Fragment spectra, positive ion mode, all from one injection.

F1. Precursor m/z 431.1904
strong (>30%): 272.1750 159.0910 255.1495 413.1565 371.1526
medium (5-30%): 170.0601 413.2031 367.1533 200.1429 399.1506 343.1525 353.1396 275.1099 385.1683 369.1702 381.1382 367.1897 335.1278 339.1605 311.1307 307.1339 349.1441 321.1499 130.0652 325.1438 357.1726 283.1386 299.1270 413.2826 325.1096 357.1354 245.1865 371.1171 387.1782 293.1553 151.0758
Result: Small ions: 159.0910 C10H11N2+, 130.0652 C9H8N+. No confident formula. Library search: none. It comes off at 5.1 min.

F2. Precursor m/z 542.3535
strong (>30%): 215.1270 [C11H19O4+]
medium (5-30%): 229.1424 [C12H21O4+] 199.1325 [C11H19O3+] 133.0854 [C6H13O3+] 201.1120 [C10H17O4+] 89.0591 [C4H9O2+] 245.1369 [C12H21O5+]
weak (<5%): 289.1633 [C14H25O6+] 524.2225 135.0803
Result: Likely formula C25H48O11 ([M+NH4]+, ion C25H52NO11+). Estimated probability 0.83. It comes off at 6.5 min.

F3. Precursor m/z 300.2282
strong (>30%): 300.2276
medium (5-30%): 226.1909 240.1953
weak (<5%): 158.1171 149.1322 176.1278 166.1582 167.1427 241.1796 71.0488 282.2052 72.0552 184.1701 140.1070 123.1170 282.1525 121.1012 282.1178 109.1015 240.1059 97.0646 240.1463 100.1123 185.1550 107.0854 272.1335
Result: Tentative formulas, best first: C15H30N3O3+, score 0.56. The first would be C15H29N3O3 as [M+H]+. If C15H30N3O3+: fragment formulas: 241.1796 C14H25O3+, 240.1953 C14H26NO2+, 226.1909 C12H24N3O+, 176.1278 C8H18NO3+, 167.1427 C11H19O+, 166.1582 C11H20N+, 158.1171 C8H16NO2+, 149.1322 C11H17+, 140.1070 C8H14NO+, 123.1170 C9H15+, 121.1012 C9H13+, 109.1015 C8H13+, 107.0854 C8H11+, 100.1123 C6H14N+, 97.0646 C6H9O+, 71.0488 C4H7O+. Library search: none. It comes off at 6.4 min.

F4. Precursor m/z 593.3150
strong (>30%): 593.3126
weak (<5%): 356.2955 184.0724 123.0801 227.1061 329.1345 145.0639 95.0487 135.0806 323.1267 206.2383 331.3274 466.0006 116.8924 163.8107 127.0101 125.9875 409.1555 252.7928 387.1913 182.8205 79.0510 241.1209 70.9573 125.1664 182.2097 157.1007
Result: Small ions: 157.1007 C12H13+, 123.0801 C8H11O+, 95.0487 C6H7O+. No confident formula. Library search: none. It comes off at 6.1 min.

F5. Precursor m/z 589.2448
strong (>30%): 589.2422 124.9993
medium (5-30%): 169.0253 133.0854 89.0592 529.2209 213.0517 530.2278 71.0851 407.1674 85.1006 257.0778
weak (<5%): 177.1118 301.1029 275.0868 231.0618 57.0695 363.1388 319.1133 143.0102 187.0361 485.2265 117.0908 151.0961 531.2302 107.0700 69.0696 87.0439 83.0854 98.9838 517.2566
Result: Neutral losses: C2H4O2 to 529.2209. Small ions: 133.0854 C6H13O3+, 89.0592 C4H9O2+, 85.1006 C6H13+, 71.0851 C5H11+, 57.0695 C4H9+. No confident formula. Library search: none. It comes off at 10.7 min.

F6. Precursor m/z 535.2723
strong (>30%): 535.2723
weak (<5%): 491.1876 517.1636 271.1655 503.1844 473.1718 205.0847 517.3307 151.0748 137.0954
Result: Ion formula C23H44NaO12+; adduct and structure open. This ion alone may not settle the call. It comes off at 5.5 min.

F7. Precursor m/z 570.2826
strong (>30%): 184.0728 [C5H15NO4P+] 385.2726 [C25H37O3+] 185.0764
medium (5-30%): 186.0773 93.0693 [C7H9+] 131.0849 [C10H11+] 119.0850 [C9H11+] 133.1005 [C10H13+] 81.0695 [C6H9+] 95.0848 [C7H11+] 107.0852 [C8H11+] 145.1008 [C11H13+] 91.0539 [C7H7+] 121.1006 [C9H13+] 105.0693 [C8H9+] 67.0539 [C5H7+] 370.2657
weak (<5%): 147.1161 [C11H15+] 79.0536 [C6H7+] 86.0961 109.1007 157.1007 88.0391 509.2025 173.1316 135.1164 159.1167 117.0696 171.1161 143.0858 175.1479 161.1324 173.0207 129.0698 106.0495 169.1008
Result: A weak lead: LPS 22:6, C28H44NO9P, [M+H]+. This scan alone may not settle the call. Estimated probability 0.60. It comes off at 9.0 min.

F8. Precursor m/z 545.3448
strong (>30%): 124.9993 [C2H6O4P+] 169.0255 [C4H10O5P+] 89.0592 [C4H9O2+] 133.0854 [C6H13O3+] 363.1402 [C12H28O10P+]
medium (5-30%): 471.2701 [C21H44O9P+ (C4H10O lost)] 213.0517 [C6H14O6P+] 257.0776 [C8H18O7P+] 85.1007 [C6H13+] 177.1114 [C8H17O4+] 71.0851 [C5H11+] 507.2463 509.2419 231.0621 [C6H16O7P+] 545.3375 [precursor] 319.1149 [C10H24O9P+] 57.0695 [C4H9+] 301.1043 [C10H22O8P+] 275.0876 [C8H20O8P+] 143.0100 [C2H8O5P+] 187.0357 [C4H12O6P+]
weak (<5%): 107.0697 [C4H11O3+] 345.1296 [C12H26O9P+] 117.0904 130.0857 98.9835 166.0253 99.1162 97.1009 111.1163 121.1002 113.1319 87.0434 443.3333
Result: [M+H]+ of C25H53O10P; a weak lead is CCCCCCCCCCCCCOCCOCCOCCOCCOCCOCCOP(=O)(O)O or something close to it. Likely class: Organic phosphoric acids and derivatives. Estimated probability 0.50. It comes off at 10.5 min.
Structure candidates for C25H53O10P [M+H]+, most likely first: CCCCCCCCCCCCCOCCOCCOCCOCCOCCOCCOP(=O)(O)O 18%; CC(C)CCCCCCCCCCOCCOCCOCCOCCOCCOCCOP(=O)(O)O 8%; none of these 74%

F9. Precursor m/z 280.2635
strong (>30%): 280.2625 [precursor]
weak (<5%): 250.2518 [C17H32N+ (CH2O lost)] 262.2519 [C18H32N+ (H2O lost)] 95.0850 [C7H11+] 81.0694 [C6H9+] 109.1007 [C8H13+] 83.0849 [C6H11+] 121.1006 [C9H13+] 119.0852 [C9H11+] 86.0597 [C4H8NO+] 67.0539 [C5H7+] 93.0692 [C7H9+] 97.1005 [C7H13+] 123.1159 [C9H15+] 69.0694 [C5H9+] 133.1000 [C10H13+] 82.0647 [C5H8N+] 100.0747 [C5H10NO+] 107.0849 [C8H11+] 260.0242 135.1158 [C10H15+] 96.0801 [C6H10N+] 147.1159 [C11H15+] 94.0642 [C6H8N+] 79.0539 [C6H7+]
Result: A weak lead: SPB 18:2;O2, C18H35NO2, [M+H-H2O]+. Estimated probability 0.65. It comes off at 8.3 min.

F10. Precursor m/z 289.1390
strong (>30%): 289.1398 [precursor]
medium (5-30%): 274.1151 [C11H18N2O6+•] 261.1068 [C10H17N2O6+ (C2H4 lost)]
weak (<5%): 271.1269 [C12H19N2O5+ (H2O lost)] 271.1673 241.1173 [C11H17N2O4+ (CH4O2 lost)] 257.0611 247.1298 271.0706 167.0802 [C8H11N2O2+] 243.0991 225.0872 229.1205 198.0748 [C9H12NO4+ (C3H9NO2 lost)] 155.1168 [C8H15N2O+] 194.0797 [C10H12NO3+ (C2H9NO3 lost)] 134.0592 [C8H8NO+] 245.1259 229.1579 257.1138 271.1000 168.0650 [C8H10NO3+] 253.1168 [C12H17N2O4+ (2 H2O lost)] 243.1372 99.0426 135.0439 [C8H7O2+] 215.1042 245.1491 [C11H21N2O4+ (CO2 lost)] 272.1782 212.0911 [C10H14NO4+ (C2H7NO2 lost)] 171.0616 265.1180 144.0643 [C6H10NO3+]
Result: Ion formula probably C12H21N2O6+. Estimated probability 0.63. It comes off at 0.9 min.

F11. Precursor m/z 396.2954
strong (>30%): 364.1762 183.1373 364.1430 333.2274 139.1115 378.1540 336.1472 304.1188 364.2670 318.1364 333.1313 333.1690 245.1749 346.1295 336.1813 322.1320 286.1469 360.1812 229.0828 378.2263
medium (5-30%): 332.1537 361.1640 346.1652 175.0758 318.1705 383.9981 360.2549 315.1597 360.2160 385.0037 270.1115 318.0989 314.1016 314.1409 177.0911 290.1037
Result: Ion formula probably C19H42NO7+. This scan alone may not settle the call. It comes off at 5.9 min.

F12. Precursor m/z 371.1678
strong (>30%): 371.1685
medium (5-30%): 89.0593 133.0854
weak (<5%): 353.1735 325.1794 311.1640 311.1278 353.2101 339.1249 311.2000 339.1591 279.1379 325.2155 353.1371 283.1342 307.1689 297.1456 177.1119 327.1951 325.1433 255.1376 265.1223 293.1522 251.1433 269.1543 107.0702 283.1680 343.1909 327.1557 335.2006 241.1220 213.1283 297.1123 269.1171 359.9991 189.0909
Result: Likely metal adduct ion. Estimated probability 0.50. It comes off at 7.2 min.

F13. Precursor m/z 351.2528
strong (>30%): 259.2048 [C18H27O+ (C3H8O3 lost)] 351.2521 [precursor] 161.1319 [C12H17+] 241.1943 [C18H25+]
medium (5-30%): 277.2154 [C18H29O2+ (C3H6O2 lost)] 175.1476 [C13H19+] 147.1163 [C11H15+] 149.1319 [C11H17+] 231.2097 [C17H27+] 163.1475 [C12H19+] 121.1007 [C9H13+] 135.1163 [C10H15+] 133.1008 [C10H13+] 159.1161 [C12H15+] 173.1320 [C13H17+] 185.1313 [C14H17+] 119.0849 [C9H11+] 333.2415 [C21H33O3+ (H2O lost)] 171.1161 [C13H15+] 199.1472 109.1005 [C8H13+] 95.0852 [C7H11+] 217.1944 [C16H25+] 145.1005 [C11H13+] 189.1271 [C13H17O+] 163.1109 [C11H15O+]
weak (<5%): 195.0615 107.0851 [C8H11+] 81.0693 [C6H9+] 93.0692 [C7H9+] 333.2062 131.0851 [C10H11+] 99.0799 213.1633 177.1265 175.1113
Result: Probably MG 18:4, C21H34O4, as [M+H]+. Estimated probability 0.73. It comes off at 8.2 min.

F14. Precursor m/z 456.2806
strong (>30%): 201.1117 [C10H17O4+] 456.2788 [precursor]
medium (5-30%): 418.2583 231.1211 [C11H19O5+] 232.8580 438.2607 382.1176 169.0849 [C9H13O3+] 142.0854 [C7H12NO2+] 187.0957 [C9H15O4+] 233.8606
weak (<5%): 420.2660 275.1475 89.0589 381.7746 361.1206 329.1330 72.8917 152.8479 186.8298 78.0265 339.9906 116.0783 106.0495 183.9338 301.3477 103.9629 61.8882 55.9020
Result: Ion formula probably C20H42NO10+. This ion alone may not settle the call. Estimated probability 0.79. It comes off at 5.8 min.

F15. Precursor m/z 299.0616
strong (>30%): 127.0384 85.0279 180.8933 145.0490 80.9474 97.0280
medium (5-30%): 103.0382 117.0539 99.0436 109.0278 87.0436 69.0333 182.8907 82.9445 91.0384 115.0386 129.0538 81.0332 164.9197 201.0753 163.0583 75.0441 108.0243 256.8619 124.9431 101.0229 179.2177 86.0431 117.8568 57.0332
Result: Likely inorganic or metal-containing ion. This scan alone may not settle the call. Estimated probability 0.76. It comes off at 0.6 min.

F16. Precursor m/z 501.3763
strong (>30%): 501.3745 [precursor]
medium (5-30%): 133.0854 319.1140 124.9993 169.0254 89.0592
weak (<5%): 85.1007 [C6H13+] 213.0515 71.0852 [C5H11+] 275.0883 257.0774 231.0618 187.0361 57.0696 [C4H9+] 177.1120 301.1033 143.0098 130.0857 107.0697 [C4H11O3+]
Result: [M+Na]+ of C26H54O7; a weak lead is 3,6,9,12,15,18-Hexaoxadotriacontan-1-ol, CCCCCCCCCCCCCCOCCOCCOCCOCCOCCOCCO or something close to it. This ion alone may not settle the call. Estimated probability 0.61. It comes off at 10.7 min.

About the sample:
Source given for the study: environmental samples
Instrument: LTQ Orbitrap Elite
This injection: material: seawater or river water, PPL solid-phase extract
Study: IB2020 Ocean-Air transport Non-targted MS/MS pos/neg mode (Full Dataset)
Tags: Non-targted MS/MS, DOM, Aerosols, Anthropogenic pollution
